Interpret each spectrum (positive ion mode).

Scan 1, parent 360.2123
strong (>30%): 141.0179 [C6H5O4+] 149.0954 [C10H13O+]
medium (5-30%): 113.0236 [C5H5O3+] 121.0670 131.0855 [C10H11+] 150.0963 165.0553 183.0647 [C9H11O4+] 183.1040 [C13H13N+•] 201.1232 [C9H17N2O3+]
Interpretation: Ion C16H30N3O6+, likely [M+H]+ of C16H29N3O6; structure open. A better scan would help confirm this. RT 174 s.
Candidates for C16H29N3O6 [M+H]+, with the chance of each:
- 0.07 Asp-Ile-Leu, CCC(C)C(NC(=O)C(N)CC(=O)O)C(=O)NC(CC(C)C)C(=O)O
- 0.06 Asp-Ile-Ile, CCC(C)C(NC(=O)C(NC(=O)C(N)CC(=O)O)C(C)CC)C(=O)O
- 0.06 Ile-Asp-Ile, CCC(C)C(N)C(=O)NC(CC(=O)O)C(=O)NC(C(=O)O)C(C)CC
- 0.06 Leu-Asp-Ile, CCC(C)C(NC(=O)C(CC(=O)O)NC(=O)C(N)CC(C)C)C(=O)O
- 0.04 Leu-Asp-Leu, CC(C)CC(N)C(=O)NC(CC(=O)O)C(=O)NC(CC(C)C)C(=O)O
- 0.71 not listed

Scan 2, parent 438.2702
strong (>30%): 141.0179 [C6H5O4+] 191.1788 [C14H23+] 209.1906 227.2019
medium (5-30%): 111.1167 [C8H15+] 121.1010 [C9H13+] 135.1155 [C10H15+] 139.1122 [C9H15O+] 153.1277 [C10H17O+] 192.1845
Interpretation: Ion C20H40NO9+, likely [M+NH4]+ of C20H36O9; structure open. Class: Fatty Acyls. RT 297 s.

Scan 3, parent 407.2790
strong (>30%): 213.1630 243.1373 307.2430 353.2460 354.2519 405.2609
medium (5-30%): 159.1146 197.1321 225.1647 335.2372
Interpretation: Ion formula C24H39O5+; adduct and structure open. A better scan would help confirm this. RT 291 s.

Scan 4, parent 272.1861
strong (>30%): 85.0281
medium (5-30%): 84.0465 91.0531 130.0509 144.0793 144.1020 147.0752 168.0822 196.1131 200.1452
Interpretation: Ion C14H26NO4+, likely [M+H]+ of C14H25NO4; structure open. RT 199 s.

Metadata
Organism: Homo sapiens
Mass spectrometer: maXis
Material: urine
Treatment: storage in fridge for 24 hours
Study: Urine Storage Study 5.16.22
Tags: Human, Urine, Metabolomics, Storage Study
